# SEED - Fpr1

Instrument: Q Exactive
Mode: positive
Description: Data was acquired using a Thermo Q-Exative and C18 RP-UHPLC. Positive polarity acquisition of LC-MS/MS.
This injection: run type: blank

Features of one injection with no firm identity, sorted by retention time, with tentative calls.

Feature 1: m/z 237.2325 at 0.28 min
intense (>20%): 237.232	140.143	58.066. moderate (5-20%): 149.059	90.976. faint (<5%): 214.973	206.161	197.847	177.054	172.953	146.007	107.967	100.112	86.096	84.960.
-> Ion C15H29N2+, likely [M+H]+ of C15H28N2; structure open. Confidence 0.84.
Peak formulas, by exact mass: m/z 237.232 C15H29N2+ (precursor); m/z 140.143 C9H18N+; m/z 100.112 C6H14N+; m/z 86.096 C5H12N+; m/z 58.066 C3H8N+

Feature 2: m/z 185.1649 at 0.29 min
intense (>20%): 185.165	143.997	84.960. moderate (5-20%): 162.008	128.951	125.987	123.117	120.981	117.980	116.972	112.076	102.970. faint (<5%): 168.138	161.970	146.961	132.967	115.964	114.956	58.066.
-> Best ion formula, uncertain: C10H21N2O+. The call may need more than this one scan. Much of the strong signal is not assigned to this ion.

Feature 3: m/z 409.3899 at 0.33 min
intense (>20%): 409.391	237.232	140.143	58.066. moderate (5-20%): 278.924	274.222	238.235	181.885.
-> Candidate ion formulas, none certain: C24H49N4O+ (score 0.19, explains 74%).

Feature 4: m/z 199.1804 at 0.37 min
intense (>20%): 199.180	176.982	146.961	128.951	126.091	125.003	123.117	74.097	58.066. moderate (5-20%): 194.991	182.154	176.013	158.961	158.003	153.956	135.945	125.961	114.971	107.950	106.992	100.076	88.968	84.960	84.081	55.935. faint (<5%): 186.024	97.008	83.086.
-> Best ion formula, uncertain: C11H23N2O+. The call may need more than this one scan.

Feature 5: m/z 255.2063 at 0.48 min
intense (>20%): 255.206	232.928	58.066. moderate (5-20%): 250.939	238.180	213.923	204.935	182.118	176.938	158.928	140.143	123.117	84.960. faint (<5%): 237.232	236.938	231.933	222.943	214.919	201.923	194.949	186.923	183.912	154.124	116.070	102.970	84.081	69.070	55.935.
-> Best ion formula, uncertain: C14H27N2O2+.

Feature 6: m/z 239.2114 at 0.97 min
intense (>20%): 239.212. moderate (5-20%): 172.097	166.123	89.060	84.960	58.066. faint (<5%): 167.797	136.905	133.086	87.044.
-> Best ion formula, uncertain: C14H27N2O+.

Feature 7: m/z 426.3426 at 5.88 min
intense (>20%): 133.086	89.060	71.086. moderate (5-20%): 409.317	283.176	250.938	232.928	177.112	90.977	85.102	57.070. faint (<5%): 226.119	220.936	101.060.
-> Tentatively CCCCCCCCCOCCOCCOCCOCCOCCOCCO or a related isomer (C21H44O7, [M+NH4]+). Class: Organooxygen compounds. Confidence 0.51.
Possible structures for C21H44O7 [M+NH4]+ (probability): CCCCCCCCCOCCOCCOCCOCCOCCOCCO (0.37); CC(C)CCCCCCOCCOCCOCCOCCOCCOCCO (in silico) (0.04); something else (0.59)
Peak formulas, by exact mass: m/z 409.317 C21H45O7+; m/z 283.176 C12H27O7+; m/z 177.112 C8H17O4+; m/z 133.086 C6H13O3+; m/z 89.060 C4H9O2+; m/z 85.102 C6H13+; m/z 71.086 C5H11+; m/z 57.070 C4H9+

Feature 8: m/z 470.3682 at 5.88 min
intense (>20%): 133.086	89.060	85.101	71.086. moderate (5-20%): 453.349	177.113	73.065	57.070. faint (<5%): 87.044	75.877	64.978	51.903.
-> Tentatively CCCCCCCCCOCCOCCOCCOCCOCCOCCOCCO or a related isomer (C23H48O8, [M+NH4]+). Class: Organooxygen compounds. Confidence 0.52.
Possible structures for C23H48O8 [M+NH4]+ (probability): CCCCCCCCCOCCOCCOCCOCCOCCOCCOCCO (0.41); CCC(C)CCCCCOCCOCCOCCOCCOCCOCCOCCO (in silico) (0.03); CC(C)CCCCCCOCCOCCOCCOCCOCCOCCOCCO (in silico) (0.03); something else (0.53)
Peak formulas, by exact mass: m/z 177.113 C8H17O4+; m/z 133.086 C6H13O3+; m/z 89.060 C4H9O2+; m/z 87.044 C4H7O2+; m/z 85.101 C6H13+; m/z 73.065 C4H9O+; m/z 71.086 C5H11+; m/z 57.070 C4H9+

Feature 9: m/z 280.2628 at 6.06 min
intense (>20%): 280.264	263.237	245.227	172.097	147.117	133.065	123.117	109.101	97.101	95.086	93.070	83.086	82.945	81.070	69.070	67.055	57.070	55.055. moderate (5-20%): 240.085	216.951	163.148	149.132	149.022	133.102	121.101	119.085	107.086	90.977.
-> Ion formula C18H34NO+; adduct and structure open. Confidence 1.00.
Peak formulas, by exact mass: m/z 280.264 C18H34NO+ (precursor); m/z 263.237 C18H31O+; m/z 245.227 C18H29+; m/z 163.148 C12H19+; m/z 149.132 C11H17+; m/z 147.117 C11H15+; m/z 133.102 C10H13+; m/z 123.117 C9H15+; m/z 121.101 C9H13+; m/z 119.085 C9H11+; m/z 109.101 C8H13+; m/z 107.086 C8H11+; m/z 97.101 C7H13+; m/z 95.086 C7H11+; m/z 93.070 C7H9+; m/z 83.086 C6H11+; m/z 81.070 C6H9+; m/z 69.070 C5H9+; m/z 67.055 C5H7+; m/z 57.070 C4H9+; m/z 55.055 C4H7+

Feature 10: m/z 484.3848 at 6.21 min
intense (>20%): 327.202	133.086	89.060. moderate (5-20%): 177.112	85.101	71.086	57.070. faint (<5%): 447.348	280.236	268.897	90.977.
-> Tentatively CCCCCCCCCCOCCOCCOCCOCCOCCOCCOCCO or a related isomer (C24H50O8, [M+NH4]+). Confidence 0.53.
Possible structures for C24H50O8 [M+NH4]+ (probability): CCCCCCCCCCOCCOCCOCCOCCOCCOCCOCCO (0.38); something else (0.62)
Peak formulas, by exact mass: m/z 327.202 C14H31O8+; m/z 177.112 C8H17O4+; m/z 133.086 C6H13O3+; m/z 89.060 C4H9O2+; m/z 85.101 C6H13+; m/z 71.086 C5H11+; m/z 57.070 C4H9+

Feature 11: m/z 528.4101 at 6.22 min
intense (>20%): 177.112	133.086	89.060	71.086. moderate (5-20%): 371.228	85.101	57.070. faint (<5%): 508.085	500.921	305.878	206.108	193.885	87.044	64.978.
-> Tentatively CCCCCCCCCCOCCOCCOCCOCCOCCOCCOCCOCCO or a related isomer (C26H54O9, [M+NH4]+). Class: Organooxygen compounds. Confidence 0.70.
Possible structures for C26H54O9 [M+NH4]+ (probability): CCCCCCCCCCOCCOCCOCCOCCOCCOCCOCCOCCO (0.70); something else (0.30)
Peak formulas, by exact mass: m/z 371.228 C16H35O9+; m/z 177.112 C8H17O4+; m/z 133.086 C6H13O3+; m/z 89.060 C4H9O2+; m/z 87.044 C4H7O2+; m/z 85.101 C6H13+; m/z 71.086 C5H11+; m/z 57.070 C4H9+

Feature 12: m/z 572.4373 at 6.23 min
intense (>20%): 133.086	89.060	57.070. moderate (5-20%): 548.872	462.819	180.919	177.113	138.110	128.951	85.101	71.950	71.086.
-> Tentatively CCCCCCCCCCOCCOCCOCCOCCOCCOCCOCCOCCOCCO or a related isomer (C28H58O10, [M+NH4]+). Class: Organooxygen compounds. Confidence 0.51.
Possible structures for C28H58O10 [M+NH4]+ (probability): CCCCCCCCCCOCCOCCOCCOCCOCCOCCOCCOCCOCCO (0.51); CC(C)CCCCCCCOCCOCCOCCOCCOCCOCCOCCOCCOCCO (0.04); something else (0.45)
Peak formulas, by exact mass: m/z 177.113 C8H17O4+; m/z 133.086 C6H13O3+; m/z 89.060 C4H9O2+; m/z 85.101 C6H13+; m/z 71.086 C5H11+; m/z 57.070 C4H9+

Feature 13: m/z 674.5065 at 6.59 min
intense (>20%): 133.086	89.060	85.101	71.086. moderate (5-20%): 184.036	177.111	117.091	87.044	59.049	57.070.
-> Tentatively CCCCCCCCCCCOCCOCCOCCOCCOCCOCCOCCOCCOCCOCCOCCO or a related isomer (C33H68O12, [M+NH4]+). Class: Organooxygen compounds. Confidence 0.66.
Possible structures for C33H68O12 [M+NH4]+ (probability): CCCCCCCCCCCOCCOCCOCCOCCOCCOCCOCCOCCOCCOCCOCCO (0.66); something else (0.34)
Peak formulas, by exact mass: m/z 177.111 C8H17O4+; m/z 133.086 C6H13O3+; m/z 117.091 C6H13O2+; m/z 89.060 C4H9O2+; m/z 87.044 C4H7O2+; m/z 85.101 C6H13+; m/z 71.086 C5H11+; m/z 59.049 C3H7O+; m/z 57.070 C4H9+

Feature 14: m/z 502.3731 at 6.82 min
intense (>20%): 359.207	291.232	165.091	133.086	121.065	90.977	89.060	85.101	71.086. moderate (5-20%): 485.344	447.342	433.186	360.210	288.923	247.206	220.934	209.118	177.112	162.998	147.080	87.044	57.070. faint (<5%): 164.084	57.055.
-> Tentatively CCCCCCCCCc1ccc(OCCOCCOCCOCCOCCOCCO)cc1 or a related isomer (C27H48O7, [M+NH4]+). Class: Benzene and substituted derivatives. Confidence 0.51.
Possible structures for C27H48O7 [M+NH4]+ (probability): CCCCCCC(C)(C)c1ccc(OCCOCCOCCOCCOCCOCCO)cc1 (0.21); CCCCCCCCCc1ccc(OCCOCCOCCOCCOCCOCCO)cc1 (0.14); something else (0.65)
Peak formulas, by exact mass: m/z 359.207 C18H31O7+; m/z 247.206 C17H27O+; m/z 209.118 C12H17O3+; m/z 165.091 C10H13O2+; m/z 147.080 C10H11O+; m/z 121.065 C8H9O+; m/z 87.044 C4H7O2+; m/z 85.101 C6H13+; m/z 71.086 C5H11+; m/z 57.070 C4H9+

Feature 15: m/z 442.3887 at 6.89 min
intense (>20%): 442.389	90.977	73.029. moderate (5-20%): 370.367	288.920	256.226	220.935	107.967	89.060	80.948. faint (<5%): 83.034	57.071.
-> Ion formula C26H52NO4+; adduct and structure open. A better scan would help confirm this. Confidence 0.90.
Peak formulas, by exact mass: m/z 442.389 C26H52NO4+ (precursor); m/z 370.367 C23H48NO2+; m/z 256.226 C15H30NO2+; m/z 73.029 C3H5O2+; m/z 57.071 C4H9+

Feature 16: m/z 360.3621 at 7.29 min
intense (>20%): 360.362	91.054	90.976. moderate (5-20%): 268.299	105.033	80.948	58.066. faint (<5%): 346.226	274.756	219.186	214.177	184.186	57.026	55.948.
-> Likely Cetalkonium, CCCCCCCCCCCCCCCC[N+](C)(C)Cc1ccccc1 or a close isomer (C25H46N, [M]+).

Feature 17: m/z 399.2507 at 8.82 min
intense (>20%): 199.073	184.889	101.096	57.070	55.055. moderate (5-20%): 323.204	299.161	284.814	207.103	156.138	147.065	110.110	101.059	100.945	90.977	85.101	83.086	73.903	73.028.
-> Likely Tri(butoxyethyl)phosphate, CCCCOCCOP(=O)(OCCOCCCC)OCCOCCCC (C18H39O7P, [M+H]+). Class: Organic phosphoric acids and derivatives. Confidence 0.90.
Possible structures for C18H39O7P [M+H]+ (probability): Tri(butoxyethyl)phosphate, CCCCOCCOP(=O)(OCCOCCCC)OCCOCCCC (0.90); something else (0.10)
Peak formulas, by exact mass: m/z 299.161 C12H28O6P+; m/z 207.103 C12H15O3+; m/z 199.073 C6H16O5P+; m/z 147.065 C6H11O4+; m/z 101.096 C6H13O+; m/z 101.059 C5H9O2+; m/z 85.101 C6H13+; m/z 83.086 C6H11+; m/z 73.028 C3H5O2+; m/z 57.070 C4H9+; m/z 55.055 C4H7+
